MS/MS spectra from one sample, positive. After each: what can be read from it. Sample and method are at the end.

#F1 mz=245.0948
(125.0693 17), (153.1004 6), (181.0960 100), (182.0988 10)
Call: [M+H]+ of C10H16N2O3S; a weak lead is Cyclo(L-Pro-OMet), C[S+]([O-])CCC1NC(=O)C2CCCN2C1=O or something close to it. Likely class: Carboxylic acids and derivatives. Retention 2.9 min.
Fragment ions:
  125.0693: C6H9N2O+ loss of C4H8O2S
  153.1004: C8H13N2O+ loss of C2H4O2S
  181.0960: C9H13N2O2+ loss of CH4OS
Structure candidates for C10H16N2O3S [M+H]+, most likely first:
  Cyclo(L-Pro-OMet), C[S+]([O-])CCC1NC(=O)C2CCCN2C1=O: 0.63
  not listed: 0.37

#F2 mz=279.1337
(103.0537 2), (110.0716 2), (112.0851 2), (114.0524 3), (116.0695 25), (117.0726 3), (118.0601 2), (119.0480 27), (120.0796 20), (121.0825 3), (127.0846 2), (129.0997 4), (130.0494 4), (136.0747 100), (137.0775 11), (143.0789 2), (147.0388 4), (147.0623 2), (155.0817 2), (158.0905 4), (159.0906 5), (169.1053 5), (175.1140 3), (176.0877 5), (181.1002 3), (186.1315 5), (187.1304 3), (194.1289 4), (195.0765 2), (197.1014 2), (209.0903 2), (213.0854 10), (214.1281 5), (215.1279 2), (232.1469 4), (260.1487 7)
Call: [M+H]+ of C14H18N2O4; a weak lead is tyrosyl-proline, NC(Cc1ccc(O)cc1)C(=O)N1CCCC1C(=O)O or something close to it. Likely class: Carboxylic acids and derivatives. Retention 2.9 min.
Fragment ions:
  116.0695: C5H10NO2+ loss of C9H9NO2
  119.0480: C8H7O+ loss of C6H12N2O3
  120.0796: C8H10N+ loss of C6H9NO4
  130.0494: C5H8NO3+ loss of C9H11NO
  136.0747: C8H10NO+ loss of C6H9NO3
  159.0906: C10H11N2+ loss of C4H8O4
  213.0854: C9H13N2O4+ loss of C5H6
Structure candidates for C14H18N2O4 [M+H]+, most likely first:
  tyrosyl-proline, NC(Cc1ccc(O)cc1)C(=O)N1CCCC1C(=O)O: 0.52
  not listed: 0.48

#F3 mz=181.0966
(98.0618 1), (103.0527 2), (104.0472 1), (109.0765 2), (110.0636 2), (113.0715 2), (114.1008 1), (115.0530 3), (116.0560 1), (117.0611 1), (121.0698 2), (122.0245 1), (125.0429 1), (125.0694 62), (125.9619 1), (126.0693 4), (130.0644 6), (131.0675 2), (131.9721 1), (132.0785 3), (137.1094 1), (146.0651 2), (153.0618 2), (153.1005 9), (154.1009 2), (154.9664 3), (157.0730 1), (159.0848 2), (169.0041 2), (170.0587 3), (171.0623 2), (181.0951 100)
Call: Composition C9H13N2O2+; not identified further. A better scan would help confirm this. Retention 2.9 min.
Fragment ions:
  125.0694: C6H9N2O+ loss of C3H4O
  153.1005: C8H13N2O+ loss of CO
  181.0951: C9H13N2O2+ (precursor)

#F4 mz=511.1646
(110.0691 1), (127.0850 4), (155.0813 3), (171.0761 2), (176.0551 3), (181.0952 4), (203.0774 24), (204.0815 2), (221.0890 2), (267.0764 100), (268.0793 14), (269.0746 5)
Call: Ion formula probably C20H32N4NaO6S2+. Likely class: Carboxylic acids and derivatives. Retention 2.9 min.
Fragment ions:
  203.0774: C9H12N2NaO2+

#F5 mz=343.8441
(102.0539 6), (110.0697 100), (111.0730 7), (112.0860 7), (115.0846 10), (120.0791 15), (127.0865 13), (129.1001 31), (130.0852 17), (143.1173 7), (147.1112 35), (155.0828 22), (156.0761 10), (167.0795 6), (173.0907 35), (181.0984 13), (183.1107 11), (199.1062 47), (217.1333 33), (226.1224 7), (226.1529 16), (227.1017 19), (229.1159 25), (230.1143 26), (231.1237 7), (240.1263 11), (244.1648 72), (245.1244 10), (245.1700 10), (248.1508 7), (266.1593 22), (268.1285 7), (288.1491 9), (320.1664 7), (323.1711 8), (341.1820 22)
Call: Small ions: 143.1173 C7H15N2O+, 120.0791 C8H10N+, 115.0846 C5H11N2O+, 110.0697 C5H8N3+, 102.0539 C4H8NO2+. Possible markers: 110.0697 (histidine immonium). Retention 2.9 min.

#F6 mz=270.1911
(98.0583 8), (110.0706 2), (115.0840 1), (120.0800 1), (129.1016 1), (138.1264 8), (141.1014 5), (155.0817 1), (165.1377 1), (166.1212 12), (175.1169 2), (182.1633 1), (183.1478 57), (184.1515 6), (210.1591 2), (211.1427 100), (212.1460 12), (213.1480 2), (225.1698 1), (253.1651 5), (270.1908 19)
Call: [M+H]+ of C12H23N5O2; a weak lead is cyclo(L-Leu-Arg), CC(C)CC1NC(=O)C(CCCNC(=N)N)NC1=O or something close to it. Likely class: Carboxylic acids and derivatives. Retention 2.9 min.
Fragment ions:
  98.0583: C5H8NO+ loss of C7H16N4O
  138.1264: C9H16N+ loss of C3H8N4O2
  141.1014: C7H13N2O+ loss of C5H11N3O
  166.1212: C10H16NO+ loss of C2H8N4O
  183.1478: C10H19N2O+ loss of C2H5N3O
  211.1427: C11H19N2O2+ loss of CH5N3
  253.1651: C12H21N4O2+ loss of NH3
  270.1908: C12H24N5O2+ (precursor)
Structure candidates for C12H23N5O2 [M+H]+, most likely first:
  cyclo(L-Leu-Arg), CC(C)CC1NC(=O)C(CCCNC(=N)N)NC1=O: 0.36
  CCC(C)C1NC(=O)C(CCCNC(=N)N)NC1=O (in silico): 0.08
  not listed: 0.56

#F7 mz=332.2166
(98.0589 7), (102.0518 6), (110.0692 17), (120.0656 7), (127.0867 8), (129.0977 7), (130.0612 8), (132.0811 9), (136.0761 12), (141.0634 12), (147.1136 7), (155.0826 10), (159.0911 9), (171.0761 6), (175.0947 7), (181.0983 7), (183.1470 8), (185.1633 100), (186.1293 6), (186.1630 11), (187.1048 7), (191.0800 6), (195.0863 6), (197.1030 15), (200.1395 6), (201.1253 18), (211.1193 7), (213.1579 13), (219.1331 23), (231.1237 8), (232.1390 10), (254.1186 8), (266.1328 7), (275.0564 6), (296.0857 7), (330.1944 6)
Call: Likely formula C15H29N3O5 ([M+H]+, ion C15H30N3O5+). A better scan would help confirm this. Retention 3.0 min.
Fragment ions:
  98.0589: C5H8NO+
  159.0911: C10H11N2+ loss of C5H19NO5
  175.0947: C8H15O4+ loss of C7H15N3O
  183.1470: C10H19N2O+ loss of C5H11NO4
  185.1633: C10H21N2O+ loss of C5H9NO4
  197.1030: C10H15NO3+•
  201.1253: C14H17O+ loss of CH13N3O4
  213.1579: C11H21N2O2+ loss of C4H9NO3
  219.1331: C9H19N2O4+ loss of C6H11NO
Structure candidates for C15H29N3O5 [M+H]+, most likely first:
  Leu-Val-Thr, CC(C)CC(N)C(=O)NC(C(=O)NC(C(=O)O)C(C)O)C(C)C: 0.11
  Ile-Val-Thr, CCC(C)C(N)C(=O)NC(C(=O)NC(C(=O)O)C(C)O)C(C)C: 0.04
  not listed: 0.85

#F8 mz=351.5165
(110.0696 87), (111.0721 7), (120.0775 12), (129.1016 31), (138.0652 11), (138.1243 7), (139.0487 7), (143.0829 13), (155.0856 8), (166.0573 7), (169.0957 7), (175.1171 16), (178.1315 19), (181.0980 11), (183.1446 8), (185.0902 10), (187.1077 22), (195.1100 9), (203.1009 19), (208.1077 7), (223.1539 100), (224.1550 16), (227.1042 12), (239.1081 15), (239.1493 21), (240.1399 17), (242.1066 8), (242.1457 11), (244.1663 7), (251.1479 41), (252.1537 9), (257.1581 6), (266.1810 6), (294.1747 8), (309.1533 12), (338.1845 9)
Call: Small ions: 139.0487 C6H7N2O2+, 129.1016 C6H13N2O+, 110.0696 C5H8N3+. Possible markers: 110.0696 (histidine immonium). Retention 3.0 min.

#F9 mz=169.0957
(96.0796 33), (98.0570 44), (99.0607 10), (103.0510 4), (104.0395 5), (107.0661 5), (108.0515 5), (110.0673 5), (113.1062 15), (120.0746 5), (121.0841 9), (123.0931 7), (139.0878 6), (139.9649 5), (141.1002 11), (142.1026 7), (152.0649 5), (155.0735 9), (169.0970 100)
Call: Composition C8H13N2O2+; not identified further. A better scan would help confirm this. Retention 3.0 min.

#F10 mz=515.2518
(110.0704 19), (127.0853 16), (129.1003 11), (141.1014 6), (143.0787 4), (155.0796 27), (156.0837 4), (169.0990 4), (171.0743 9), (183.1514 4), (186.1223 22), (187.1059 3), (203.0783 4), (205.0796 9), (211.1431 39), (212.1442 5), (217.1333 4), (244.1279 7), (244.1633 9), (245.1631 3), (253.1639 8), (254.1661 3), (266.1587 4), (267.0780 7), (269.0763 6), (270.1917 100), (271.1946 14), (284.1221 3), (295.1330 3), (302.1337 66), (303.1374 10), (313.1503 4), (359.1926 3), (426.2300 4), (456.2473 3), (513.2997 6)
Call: Small ions: 171.0743 C7H11N2O3+, 141.1014 C7H13N2O+. Retention 3.0 min.

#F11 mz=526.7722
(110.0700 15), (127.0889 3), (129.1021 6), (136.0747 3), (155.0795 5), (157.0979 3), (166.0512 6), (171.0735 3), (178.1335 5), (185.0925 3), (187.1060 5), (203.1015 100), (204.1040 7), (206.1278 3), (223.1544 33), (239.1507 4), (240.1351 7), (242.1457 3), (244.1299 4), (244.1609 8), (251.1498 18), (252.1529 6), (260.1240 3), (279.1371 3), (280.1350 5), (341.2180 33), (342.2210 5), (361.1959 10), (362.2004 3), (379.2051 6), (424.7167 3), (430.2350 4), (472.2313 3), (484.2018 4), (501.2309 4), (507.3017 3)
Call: Small ions: 129.1021 C6H13N2O+, 110.0700 C5H8N3+. Possible markers: 110.0700 (histidine immonium). Retention 3.1 min.

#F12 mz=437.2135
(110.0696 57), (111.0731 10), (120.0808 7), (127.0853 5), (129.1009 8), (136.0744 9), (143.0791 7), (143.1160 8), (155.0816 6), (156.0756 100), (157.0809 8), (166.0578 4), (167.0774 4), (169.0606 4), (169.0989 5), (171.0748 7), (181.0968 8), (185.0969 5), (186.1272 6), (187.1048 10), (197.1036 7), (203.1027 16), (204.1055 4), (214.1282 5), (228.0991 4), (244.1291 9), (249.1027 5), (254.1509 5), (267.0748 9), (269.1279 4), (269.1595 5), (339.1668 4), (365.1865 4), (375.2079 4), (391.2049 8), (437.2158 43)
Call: Ion formula probably C19H29N6O6+. A better scan would help confirm this. Retention 3.1 min.
Fragment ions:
  110.0696: C5H8N3+
  127.0853: C6H11N2O+
  129.1009: C6H13N2O+
  136.0744: C8H10NO+
  143.1160: C7H15N2O+
  156.0756: C6H10N3O2+
  169.0989: C13H13+
  171.0748: C7H11N2O3+
  186.1272: C13H16N+
  203.1027: C9H11N6+
  214.1282: C8H16N5O2+
  391.2049: C18H27N6O4+ loss of CH2O2

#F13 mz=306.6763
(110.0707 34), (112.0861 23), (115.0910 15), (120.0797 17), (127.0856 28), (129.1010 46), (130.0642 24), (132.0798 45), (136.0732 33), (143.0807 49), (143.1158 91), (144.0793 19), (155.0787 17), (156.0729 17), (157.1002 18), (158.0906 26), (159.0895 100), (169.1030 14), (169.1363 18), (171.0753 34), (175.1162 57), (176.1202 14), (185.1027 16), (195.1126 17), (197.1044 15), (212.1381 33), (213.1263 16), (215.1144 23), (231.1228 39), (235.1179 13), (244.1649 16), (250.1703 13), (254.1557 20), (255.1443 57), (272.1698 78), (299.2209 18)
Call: Unknown. Retention 3.1 min.

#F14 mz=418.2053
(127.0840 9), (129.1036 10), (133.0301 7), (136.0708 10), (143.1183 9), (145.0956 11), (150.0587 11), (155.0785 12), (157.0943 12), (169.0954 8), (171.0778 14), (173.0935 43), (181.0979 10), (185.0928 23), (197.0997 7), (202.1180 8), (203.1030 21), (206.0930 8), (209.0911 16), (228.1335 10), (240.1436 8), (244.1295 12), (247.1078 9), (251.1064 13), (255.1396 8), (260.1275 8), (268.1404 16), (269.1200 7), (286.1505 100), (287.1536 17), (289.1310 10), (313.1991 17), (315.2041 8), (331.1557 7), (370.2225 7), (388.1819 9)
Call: Small ions: 145.0956 C6H13N2O2+. Retention 3.1 min.

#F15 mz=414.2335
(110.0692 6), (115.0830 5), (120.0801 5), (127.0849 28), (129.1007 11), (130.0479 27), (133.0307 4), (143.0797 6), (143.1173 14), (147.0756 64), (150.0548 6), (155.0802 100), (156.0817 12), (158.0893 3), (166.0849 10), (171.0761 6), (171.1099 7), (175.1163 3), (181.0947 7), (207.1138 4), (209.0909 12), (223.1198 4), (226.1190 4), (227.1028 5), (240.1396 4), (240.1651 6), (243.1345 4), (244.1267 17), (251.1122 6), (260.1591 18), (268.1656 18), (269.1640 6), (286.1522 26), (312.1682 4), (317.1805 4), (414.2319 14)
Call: [M+H]+ of C18H31N5O6; a weak lead is CC(C)CC(NC(=O)CNC(=O)C1CCCN1)C(=O)NC(CCC(N)=O)C(=O)O or something close to it. Likely class: Polypeptides. Retention 3.1 min.
Fragment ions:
  110.0692: C5H8N3+
  120.0801: C8H10N+
  127.0849: C6H11N2O+
  129.1007: C6H13N2O+
  130.0479: C5H8NO3+
  143.0797: C6H11N2O2+
  143.1173: C7H15N2O+
  147.0756: C5H11N2O3+
  155.0802: C7H11N2O2+
  166.0849: C9H12NO2+
  181.0947: C9H13N2O2+
  209.0909: C10H13N2O3+
  240.1651: C7H22N5O4+ loss of C11H10O2
  244.1267: C10H18N3O4+ loss of C8H14N2O2
  251.1122: C11H15N4O3+ loss of C7H17NO3
  260.1591: C11H22N3O4+ loss of C7H10N2O2
  269.1640: C17H21N2O+ loss of CH11N3O5
  286.1522: C16H20N3O2+ loss of C2H12N2O4
  414.2319: C18H32N5O6+ (precursor)
Structure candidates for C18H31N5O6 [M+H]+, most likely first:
  CC(C)CC(NC(=O)CNC(=O)C1CCCN1)C(=O)NC(CCC(N)=O)C(=O)O: 0.19
  CCC(C)C(NC(=O)CNC(=O)C1CCCN1)C(=O)NC(CCC(N)=O)C(=O)O (in silico): 0.05
  not listed: 0.76

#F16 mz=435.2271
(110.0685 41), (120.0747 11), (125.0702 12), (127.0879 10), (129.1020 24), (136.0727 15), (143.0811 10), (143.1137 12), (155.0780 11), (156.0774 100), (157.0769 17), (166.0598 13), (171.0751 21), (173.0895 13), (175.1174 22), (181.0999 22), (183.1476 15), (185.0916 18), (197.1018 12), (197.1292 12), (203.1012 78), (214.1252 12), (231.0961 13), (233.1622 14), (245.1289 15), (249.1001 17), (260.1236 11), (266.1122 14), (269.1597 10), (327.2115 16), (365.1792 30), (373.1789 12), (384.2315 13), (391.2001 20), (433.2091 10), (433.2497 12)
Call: Small ions: 129.1020 C6H13N2O+, 125.0702 C6H9N2O+. Retention 3.2 min.

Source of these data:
Species: Staphylococcus aureus
Mass spectrometer: maXis
Preparation in this study: Supernatant adsorbed on XAD16 resin (4 h shaking), eluted with methanol, freeze-dried, resuspended; UPLC C18 (Kinetex 50x2.1 mm), maXis Q-TOF, ESI positive.
Material: culture supernatant XAD16 extract
Medium: BHI liquid medium
Strain: JE2
Setting: anaerobic culture
Method: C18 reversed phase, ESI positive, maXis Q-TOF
Treatment: monoculture
Dataset: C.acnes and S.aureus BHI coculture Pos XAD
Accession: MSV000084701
